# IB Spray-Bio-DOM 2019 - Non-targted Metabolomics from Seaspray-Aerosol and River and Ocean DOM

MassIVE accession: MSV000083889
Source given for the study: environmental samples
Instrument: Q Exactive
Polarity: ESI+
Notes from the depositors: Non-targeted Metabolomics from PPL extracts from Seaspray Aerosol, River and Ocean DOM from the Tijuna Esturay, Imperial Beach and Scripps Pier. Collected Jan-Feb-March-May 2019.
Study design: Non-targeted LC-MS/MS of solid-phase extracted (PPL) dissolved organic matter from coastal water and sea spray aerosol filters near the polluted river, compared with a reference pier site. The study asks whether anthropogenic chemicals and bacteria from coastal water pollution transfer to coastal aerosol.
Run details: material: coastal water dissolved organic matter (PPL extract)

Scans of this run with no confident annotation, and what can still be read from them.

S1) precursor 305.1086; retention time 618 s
81.0701 (33)[C6H9+] 83.0857 (14)[C6H11+] 87.0441 (20) 89.0598 (11) 93.0700 (21)[C7H9+] 95.0856 (45)[C7H11+] 103.0390 (36) 105.0699 (17)[C8H9+] 107.0703 (15) 107.0855 (29)[C8H11+]
109.1012 (36)[C8H13+] 114.9614 (19)[H4O3PS+] 119.0855 (20)[C9H11+] 121.1012 (28)[C9H13+] 123.1168 (20)[C9H15+] 133.1012 (18) 135.1168 (24)[C10H15+] 145.1013 (16)[C11H13+] 147.1169 (19)[C11H15+] 149.1326 (20)[C11H17+]
153.1022 (58) 157.1014 (11)[C12H13+] 159.1169 (15)[C12H15+] 161.1325 (15)[C12H17+] 163.1482 (12)[C12H19+] 169.0794 (100)[C8H13N2S+] 173.1325 (11) 175.1481 (12) 185.1325 (13) 241.1953 (17)
259.2058 (20) 269.1902 (12) 287.1650 (18) 287.2008 (53) 287.2365 (17) 305.1089 (50)[C12H22N2O3PS+ (precursor)]
ID: Tentatively diazinon, CCOP(=S)(OCC)Oc1cc(C)nc(C(C)C)n1 (C12H21N2O3PS, [M+H]+). Class: Carboxylic acids and derivatives.
Possible structures for C12H21N2O3PS [M+H]+ (probability): diazinon, CCOP(=S)(OCC)Oc1cc(C)nc(C(C)C)n1 (61%) | other (39%)

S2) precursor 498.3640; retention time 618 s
85.1013 (7)[C6H13+] 87.0442 (7)[C4H7O2+] 89.0598 (20)[C4H9O2+] 97.1012 (4) 101.0962 (8)[C6H13O+] 103.0391 (28)[C4H7O3+] 103.0754 (4)[C5H11O2+] 115.1119 (61)[C7H15O+] 117.0911 (41)[C6H13O2+] 133.0860 (12)
147.0652 (3) 173.1538 (100)[C10H21O2+] 175.1330 (7)[C9H19O3+] 177.1122 (3) 231.1957 (10)[C13H27O3+] 233.1747 (4) 341.1808 (4)[C14H29O9+] 481.3771 (5)
ID: Tentatively CCCCCCCCCCOCCOCCOCCOCCOCCOCCOCC(=O)O or a related isomer (C24H48O9, [M+NH4]+).
Possible structures for C24H48O9 [M+NH4]+ (probability): CCCCCCCCCCOCCOCCOCCOCCOCCOCCOCC(=O)O (60%) | other (40%)

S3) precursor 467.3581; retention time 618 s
81.0701 (7)[C6H9+] 83.0858 (5)[C6H11+] 85.1014 (17)[C6H13+] 87.0442 (5)[C4H7O2+] 89.0598 (100)[C4H9O2+] 93.0700 (3) 95.0856 (9)[C7H11+] 107.0856 (5)[C8H11+] 109.1013 (6)[C8H13+] 119.0857 (4)
121.1013 (5)[C9H13+] 123.1169 (4) 133.0861 (52) 135.1169 (4) 147.1169 (4) 149.1327 (3) 177.1125 (9)[C8H17O4+] 327.2010 (4)
ID: Ion formula probably C24H51O8+. Another ion of the same compound would help confirm this.

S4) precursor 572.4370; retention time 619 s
83.0857 (4) 85.1014 (23)[C6H13+] 87.0442 (8)[C4H7O2+] 89.0598 (100)[C4H9O2+] 117.0911 (6)[C6H13O2+] 133.0861 (59) 141.1639 (4) 177.1124 (19)[C8H17O4+] 221.1383 (3) 229.2166 (4)[C14H29O2+]
273.2426 (3) 415.2541 (5)[C18H39O10+] 555.4113 (5)[C28H59O10+]
ID: Tentatively CCCCCCCCCCOCCOCCOCCOCCOCCOCCOCCOCCOCCO or a related isomer (C28H58O10, [M+NH4]+). Class: Organooxygen compounds.
Possible structures for C28H58O10 [M+NH4]+ (probability): CCCCCCCCCCOCCOCCOCCOCCOCCOCCOCCOCCOCCO (56%) | CC(C)CCCCCCCOCCOCCOCCOCCOCCOCCOCCOCCOCCO (3%) | other (41%)

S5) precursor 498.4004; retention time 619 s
85.1014 (11)[C6H13+] 87.0443 (8)[C4H7O2+] 89.0599 (25)[C4H9O2+] 97.1013 (4)[C7H13+] 101.0963 (9)[C6H13O+] 103.0391 (36)[C4H7O3+] 103.0755 (7)[C5H11O2+] 115.1119 (62)[C7H15O+] 117.0911 (41)[C6H13O2+] 133.0861 (15)
147.0654 (4)[C6H11O4+] 173.1539 (100)[C10H21O2+] 175.1332 (8)[C9H19O3+] 177.1125 (4)[C8H17O4+] 231.1958 (11)[C13H27O3+] 233.1752 (4) 341.1811 (4) 481.3786 (5)
ID: C25H56NO8+; most likely C25H52O8 as [M+NH4]+. No structure assigned. Class: Organooxygen compounds.

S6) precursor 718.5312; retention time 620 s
81.0702 (3) 87.0442 (10)[C4H7O2+] 97.0649 (28)[C6H9O+] 99.0806 (7)[C6H11O+] 101.0599 (5)[C5H9O2+] 101.0962 (5)[C6H13O+] 115.0755 (100)[C6H11O2+] 117.0911 (24)[C6H13O2+] 155.1069 (6)[C9H15O2+] 157.1226 (3)
173.1175 (9)[C9H17O3+] 175.1331 (9)[C9H19O3+] 231.1595 (7)[C12H23O4+]
ID: C35H76NO13+; most likely C35H72O13 as [M+NH4]+. No structure assigned. Class: Organooxygen compounds. This scan alone may not settle the call.
Possible structures for C35H72O13 [M+NH4]+ (probability): CCCCCCCCOCC(C)OCC(C)OCC(C)OCCOCCOCCOCCOCCOCCOCCOCCOCCO (in silico) (16%) | CCCCCCCCCCCOCCOCCOCCOCCOCCOCCOCCOCCOCCOCCOCCOCCO (3%) | other (81%)

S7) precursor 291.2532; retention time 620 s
81.0701 (8)[C6H9+] 83.0857 (7)[C6H11+] 85.1014 (19)[C6H13+] 89.0598 (100) 93.0700 (5)[C7H9+] 95.0856 (10)[C7H11+] 97.1013 (6)[C7H13+] 105.0699 (4) 107.0492 (5) 107.0704 (6)[C4H11O3+]
107.0856 (7)[C8H11+] 109.1012 (8)[C8H13+] 117.0911 (6)[C6H13O2+] 119.0855 (5)[C9H11+] 121.1012 (7)[C9H13+] 123.1169 (4) 133.0858 (13) 133.1012 (5) 135.1168 (6)[C10H15+] 147.1170 (5)[C11H15+]
149.0963 (6) 149.1328 (4)[C11H17+] 151.0966 (45)[C6H15O4+] 161.1326 (3) 189.0727 (4) 203.0892 (6) 217.1045 (4) 245.1886 (5) 255.2092 (3) 273.1472 (5)
273.1830 (8) 273.2190 (6)
ID: C16H35O4+; most likely C16H34O4 as [M+H]+. No structure assigned. Class: Organooxygen compounds. This scan alone may not settle the call.

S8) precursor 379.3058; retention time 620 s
81.0701 (8)[C6H9+] 83.0858 (5)[C6H11+] 85.1014 (17)[C6H13+] 89.0598 (100)[C4H9O2+] 93.0700 (4)[C7H9+] 95.0856 (11)[C7H11+] 97.1013 (3) 105.0699 (3) 107.0856 (7)[C8H11+] 109.1013 (8)[C8H13+]
119.0856 (4)[C9H11+] 121.1012 (6)[C9H13+] 123.1169 (5)[C9H15+] 133.0860 (51) 135.1169 (5)[C10H15+] 145.1013 (3) 147.1170 (4)[C11H15+] 149.1328 (4)[C11H17+] 151.0967 (4)[C6H15O4+] 159.1168 (3)
161.1326 (4) 177.1126 (7)[C8H17O4+] 239.1491 (16)[C10H23O6+] 343.2638 (5) 361.2738 (5)
ID: Tentatively 2-[2-[2-[2-(2-decoxyethoxy)ethoxy]ethoxy]ethoxy]ethanol, CCCCCCCCCCOCCOCCOCCOCCOCCO or a related isomer (C20H42O6, [M+H]+). Class: Organooxygen compounds.
Possible structures for C20H42O6 [M+H]+ (probability): 2-[2-[2-[2-(2-decoxyethoxy)ethoxy]ethoxy]ethoxy]ethanol, CCCCCCCCCCOCCOCCOCCOCCOCCO (61%) | CCCCCCC(C)CCOCCOCCOCCOCCOCCO (6%) | other (33%)

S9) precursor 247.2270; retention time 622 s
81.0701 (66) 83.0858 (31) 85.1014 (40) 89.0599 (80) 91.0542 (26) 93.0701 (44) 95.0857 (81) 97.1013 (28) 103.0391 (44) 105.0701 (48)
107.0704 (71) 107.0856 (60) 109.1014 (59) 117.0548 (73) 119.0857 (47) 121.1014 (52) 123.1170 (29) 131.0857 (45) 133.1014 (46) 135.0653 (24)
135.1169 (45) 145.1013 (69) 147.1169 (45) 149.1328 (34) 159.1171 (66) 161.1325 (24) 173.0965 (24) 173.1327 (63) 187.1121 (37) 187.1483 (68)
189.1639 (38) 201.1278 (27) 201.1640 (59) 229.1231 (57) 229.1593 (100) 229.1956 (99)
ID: Ion formula probably C14H31O3+. This scan alone may not settle the call.

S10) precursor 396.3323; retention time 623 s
81.0701 (12)[C6H9+] 83.0857 (8)[C6H11+] 85.1014 (18)[C6H13+] 87.0443 (4) 87.0806 (22)[C5H11O+] 89.0599 (100)[C4H9O2+] 93.0701 (8)[C7H9+] 95.0856 (15)[C7H11+] 97.1013 (5)[C7H13+] 105.0700 (5)[C8H9+]
107.0857 (10)[C8H11+] 109.1013 (12)[C8H13+] 119.0857 (7)[C9H11+] 121.1014 (9)[C9H13+] 123.1169 (7)[C9H15+] 133.0861 (67) 135.1169 (8)[C10H15+] 145.1017 (4)[C11H13+] 145.1225 (11)[C8H17O2+] 147.1170 (6)[C11H15+]
149.1328 (6)[C11H17+] 151.0968 (6)[C6H15O4+] 159.1170 (5)[C12H15+] 161.1325 (6)[C12H17+] 163.1482 (4)[C12H19+] 175.1483 (4) 177.1126 (12)[C8H17O4+] 195.1228 (6)[C8H19O5+] 239.1492 (46)[C10H23O6+] 343.2636 (10)
355.2277 (4) 360.2996 (5) 361.2752 (12) 378.2092 (7) 378.2486 (21) 379.3068 (18)[C20H43O6+]
ID: Ion formula probably C20H46NO6+. Class: Organooxygen compounds.
Possible structures for C20H42O6 [M+NH4]+ (probability): 2-[2-[2-[2-(2-decoxyethoxy)ethoxy]ethoxy]ethoxy]ethanol, CCCCCCCCCCOCCOCCOCCOCCOCCO (29%) | other (71%)

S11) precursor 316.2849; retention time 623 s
88.0758 (50)[C4H10NO+] 106.0864 (100)[C4H12NO2+] 255.2322 (21)[C16H31O2+] 298.1875 (5) 298.2746 (4) 316.2850 (14)[C18H38NO3+ (precursor)]
ID: [M+H]+ of C18H37NO3; probably N,N-bis(2-hydroxyethyl)tetradecanamide, CCCCCCCCCCCCCC(=O)N(CCO)CCO or a near isomer. Class: Fatty Acyls.
Possible structures for C18H37NO3 [M+H]+ (probability): N,N-bis(2-hydroxyethyl)tetradecanamide, CCCCCCCCCCCCCC(=O)N(CCO)CCO (73%) | other (27%)

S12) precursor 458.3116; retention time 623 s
85.1013 (11)[C6H13+] 87.0442 (74)[C4H7O2+] 89.0598 (28) 91.0541 (5)[C7H7+] 93.0699 (9)[C7H9+] 95.0855 (5)[C7H11+] 103.0390 (100)[C4H7O3+] 107.0855 (6)[C8H11+] 109.0649 (16)[C7H9O+] 121.0649 (61)[C8H9O+]
121.1012 (5)[C9H13+] 131.0704 (21)[C6H11O3+] 133.0649 (9)[C9H9O+] 133.0860 (7) 135.0805 (49)[C9H11O+] 147.0654 (9)[C6H11O4+] 147.0805 (20)[C10H11O+] 149.0962 (25)[C10H13O+] 159.0806 (10)[C11H11O+] 161.0963 (7)[C11H13O+]
163.1119 (6)[C11H15O+] 165.0912 (32)[C10H13O2+] 177.0911 (27)[C11H13O2+] 179.1068 (22)[C11H15O2+] 197.1173 (73)[C11H17O3+] 209.1174 (47)[C12H17O3+] 221.1174 (6)[C13H17O3+] 227.1277 (6)[C12H19O4+] 233.1903 (10)[C16H25O+] 235.1173 (7)[C10H19O6+]
265.1436 (27) 277.2164 (9)[C18H29O2+] 283.1542 (15)[C15H23O5+] 329.1598 (64)[C16H25O7+] 335.2585 (11)[C21H35O3+] 458.3141 (7)[C24H44NO7+ (precursor)]
ID: C24H44NO7+; most likely C24H40O7 as [M+NH4]+. No structure assigned.
Possible structures for C24H40O7 [M+NH4]+ (probability): CC(C)(C)CC(C)(C)c1ccc(OCCOCCOCCOCCOCC(=O)O)cc1 (in silico) (12%) | CCCCCC(C)(C)c1ccc(OCCOCCOCCOCCOCC(=O)O)cc1 (10%) | other (78%)

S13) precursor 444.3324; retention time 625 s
83.0857 (5)[C6H11+] 87.0442 (4) 89.0598 (85) 90.0631 (3) 93.0699 (8)[C7H9+] 101.0962 (6)[C6H13O+] 121.0648 (70)[C8H9O+] 133.0860 (56) 145.1225 (4) 147.0805 (12)[C10H11O+]
165.0911 (49)[C10H13O2+] 177.1125 (10) 199.0730 (17) 209.1173 (21)[C12H17O3+] 227.1278 (5)[C12H19O4+] 233.1902 (18)[C16H25O+ (*CCOc1ccc(C(C)(C)CC(C)(C)C)cc1)] 271.1538 (4) 277.2164 (19) 299.1621 (12) 315.1805 (100)[C16H27O6+ (*c1ccc(OCCOCCOCCOCCOCCO)cc1)]
399.2506 (6) 427.3057 (23)[C24H43O6+]
ID: [M+NH4]+ of C24H42O6, probably CC(C)(C)CC(C)(C)c1ccc(OCCOCCOCCOCCOCCO)cc1. Class: Benzene and substituted derivatives.
Possible structures for C24H42O6 [M+NH4]+ (probability): CC(C)(C)CC(C)(C)c1ccc(OCCOCCOCCOCCOCCO)cc1 (75%) | other (25%)

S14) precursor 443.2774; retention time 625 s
81.0701 (8)[C6H9+] 83.0858 (7)[C6H11+] 89.0598 (100)[C4H9O2+] 93.0700 (3) 95.0856 (10)[C7H11+] 98.9844 (4) 101.0962 (9)[C6H13O+] 107.0856 (5)[C8H11+] 109.1013 (8)[C8H13+] 119.0856 (4)
121.1013 (5)[C9H13+] 123.1169 (5)[C9H15+] 133.1013 (4) 135.1169 (4) 145.1225 (38)[C8H17O2+] 147.1170 (3) 149.0964 (3) 149.1327 (3) 199.0732 (12)[C6H16O5P+] 243.0998 (3)
299.1625 (4) 425.3113 (4)
ID: Ion formula probably C20H44O8P+.

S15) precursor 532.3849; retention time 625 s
81.0701 (14)[C6H9+] 83.0858 (6)[C6H11+] 87.0443 (23)[C4H7O2+] 89.0599 (100) 91.0545 (7)[C7H7+] 93.0700 (9)[C7H9+] 95.0858 (17)[C7H11+] 105.0701 (5)[C8H9+] 107.0857 (11)[C8H11+] 109.0652 (7)[C7H9O+]
109.1012 (12)[C8H13+] 117.0547 (11)[C5H9O3+] 119.0857 (8)[C9H11+] 121.0649 (57)[C8H9O+] 121.1013 (9)[C9H13+] 123.1170 (7)[C9H15+] 131.0707 (8)[C6H11O3+] 133.0861 (64) 135.0806 (6)[C9H11O+] 135.1168 (8)[C10H15+]
145.1225 (6)[C8H17O2+] 147.0805 (23)[C10H11O+] 147.1169 (6)[C11H15+] 149.0964 (74)[C10H13O+] 149.1327 (5)[C11H17+] 159.1177 (7)[C12H15+] 165.0912 (25)[C10H13O2+] 177.1126 (21) 191.1069 (6)[C12H15O2+] 207.1380 (12)[C13H19O2+]
209.1167 (12)[C12H17O3+] 233.1906 (26)[C16H25O+] 277.2166 (39)[C18H29O2+] 321.2435 (8) 403.2336 (24)[C20H35O8+] 515.3589 (26)[C28H51O8+]
ID: Tentatively CC(C)(C)CC(C)(C)c1ccc(OCCOCCOCCOCCOCCOCCOCCO)cc1 or a related isomer (C28H50O8, [M+NH4]+). Class: Benzene and substituted derivatives.
Possible structures for C28H50O8 [M+NH4]+ (probability): CC(C)(C)CC(C)(C)c1ccc(OCCOCCOCCOCCOCCOCCOCCO)cc1 (34%) | other (66%)

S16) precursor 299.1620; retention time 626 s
81.0701 (8)[C6H9+] 83.0857 (38)[C6H11+] 93.0700 (5)[C7H9+] 95.0856 (12)[C7H11+] 97.1012 (4)[C7H13+] 98.9843 (22)[H4O4P+] 101.0962 (58)[C6H13O+] 105.0700 (3) 107.0856 (6)[C8H11+] 109.1013 (9)[C8H13+]
119.0856 (4) 121.1014 (6)[C9H13+] 123.1170 (7)[C9H15+] 125.0000 (8)[C2H6O4P+] 131.0857 (3) 133.1012 (6) 135.1169 (5)[C10H15+] 143.0106 (20)[C2H8O5P+] 145.1014 (3) 147.1170 (5)[C11H15+]
155.0856 (4) 157.1012 (3) 159.1169 (5)[C12H15+] 171.1169 (4) 197.1326 (5) 199.0731 (100)[C6H16O5P+] 203.1796 (4) 211.1486 (7) 249.1855 (5) 253.1953 (17)
263.2010 (5) 281.1541 (8) 281.1893 (5) 299.1627 (44)[C12H28O6P+ (precursor)]
ID: [M+H]+ of C12H27O6P; probably Bis(2-butoxyethyl) hydrogen phosphate, CCCCOCCOP(=O)(O)OCCOCCCC or a near isomer. Class: Organic phosphoric acids and derivatives.
Possible structures for C12H27O6P [M+H]+ (probability): Bis(2-butoxyethyl) hydrogen phosphate, CCCCOCCOP(=O)(O)OCCOCCCC (31%) | other (69%)
